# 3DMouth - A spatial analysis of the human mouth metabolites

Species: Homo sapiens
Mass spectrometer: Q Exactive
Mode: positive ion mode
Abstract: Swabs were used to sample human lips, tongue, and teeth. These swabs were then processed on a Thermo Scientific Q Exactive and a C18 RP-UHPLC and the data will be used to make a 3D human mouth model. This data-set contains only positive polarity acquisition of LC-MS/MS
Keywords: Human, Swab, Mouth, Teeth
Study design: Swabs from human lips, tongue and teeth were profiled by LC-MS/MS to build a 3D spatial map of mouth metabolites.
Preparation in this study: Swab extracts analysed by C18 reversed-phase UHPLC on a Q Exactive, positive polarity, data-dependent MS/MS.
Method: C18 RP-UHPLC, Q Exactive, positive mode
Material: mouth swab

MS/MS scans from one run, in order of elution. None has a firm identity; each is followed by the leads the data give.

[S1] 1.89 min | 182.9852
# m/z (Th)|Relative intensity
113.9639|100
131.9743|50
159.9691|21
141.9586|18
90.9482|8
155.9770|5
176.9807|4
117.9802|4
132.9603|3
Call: Reads as inorganic or metal-containing ion. (p = 0.80)

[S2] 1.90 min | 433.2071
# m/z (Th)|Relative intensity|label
155.0702|100|C8H11O3+
433.2065|34|precursor
173.0808|22|C8H13O4+
111.0443|16|C6H7O2+
217.1069|15|C10H17O5+
156.0735|10|
389.1801|8|C18H29O9+ (C2H4O lost)
83.0497|7|C5H7O+
129.0546|5|C6H9O3+
127.0753|5|C7H11O2+
Call: [M+H]+ of C20H32O10; best candidate, uncertain: 1,4,7,14,17,20-hexaoxacyclohexacosane-8,13,21,26-tetrone, O=C1CCCCC(=O)OCCOCCOC(=O)CCCCC(=O)OCCOCCO1. Class: Carboxylic acids and derivatives. (p = 0.67).
Possible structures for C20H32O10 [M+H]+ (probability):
1,4,7,14,17,20-hexaoxacyclohexacosane-8,13,21,26-tetrone, O=C1CCCCC(=O)OCCOCCOC(=O)CCCCC(=O)OCCOCCO1: 67%
something else: 33%

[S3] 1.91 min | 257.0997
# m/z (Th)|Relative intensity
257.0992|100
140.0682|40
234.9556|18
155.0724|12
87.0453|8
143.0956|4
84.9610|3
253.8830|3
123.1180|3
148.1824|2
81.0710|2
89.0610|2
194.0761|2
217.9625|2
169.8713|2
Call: The ion is C10H18NaO6+. This ion alone may not settle the call.

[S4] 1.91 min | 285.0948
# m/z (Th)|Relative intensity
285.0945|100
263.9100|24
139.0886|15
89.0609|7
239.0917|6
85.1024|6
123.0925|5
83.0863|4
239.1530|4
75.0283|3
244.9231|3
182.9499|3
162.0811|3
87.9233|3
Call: Ion formula probably C11H18NaO7+. This ion alone may not settle the call.

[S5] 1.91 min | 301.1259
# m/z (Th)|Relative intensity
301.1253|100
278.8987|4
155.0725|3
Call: The ion is C13H18N4NaO3+. This ion alone may not settle the call.

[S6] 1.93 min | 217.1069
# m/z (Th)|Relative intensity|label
155.0702|100|C8H11O3+ (C2H6O2 lost)
217.1062|84|precursor
173.0809|62|C8H13O4+ (C2H4O lost)
111.0443|44|C6H7O2+ (C4H10O3 lost)
194.9435|33|
129.0547|17|C6H9O3+ (C4H8O2 lost)
83.0497|15|C5H7O+ (C5H10O4 lost)
156.0738|11|
101.0612|11|C5H9O2+ (C5H8O3 lost)
89.0602|9|C4H9O2+ (C6H8O3 lost)
199.0994|8|C10H15O4+ (H2O lost)
174.0842|5|
172.1357|5|
195.9463|5|
127.0771|5|C7H11O2+ (C3H6O3 lost)
212.9538|4|
85.0662|4|
112.0492|4|
Call: Ion formula probably C10H17O5+. (p = 0.86)

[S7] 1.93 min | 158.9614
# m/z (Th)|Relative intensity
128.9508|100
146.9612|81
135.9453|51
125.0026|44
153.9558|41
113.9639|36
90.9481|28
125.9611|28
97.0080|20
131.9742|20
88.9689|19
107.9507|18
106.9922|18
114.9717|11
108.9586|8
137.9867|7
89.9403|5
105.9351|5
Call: Reads as inorganic or metal-containing ion. (p = 0.80)

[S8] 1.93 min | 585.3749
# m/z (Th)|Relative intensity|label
102.0917|100|C5H12NO+
585.3736|94|precursor
202.1073|47|C9H16NO4+
284.1855|20|C15H26NO4+
123.1169|17|C9H15+
385.2756|12|
84.0822|11|C5H10N+
402.2175|8|C19H32NO8+ (C11H21NO lost)
184.1711|6|C11H22NO+
103.0958|6|
81.0710|4|C6H9+
145.0511|4|C6H9O4+
128.1078|3|
485.3625|3|
Call: Ion formula probably C30H53N2O9+. (p = 0.69).
Possible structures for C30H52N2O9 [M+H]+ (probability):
CC1(C)CC(OC(=O)CCC(=O)OC2CC(C)(C)N(CCOC(=O)CCC(=O)O)C(C)(C)C2)CC(C)(C)N1CCO (in silico): 10%
something else: 90%
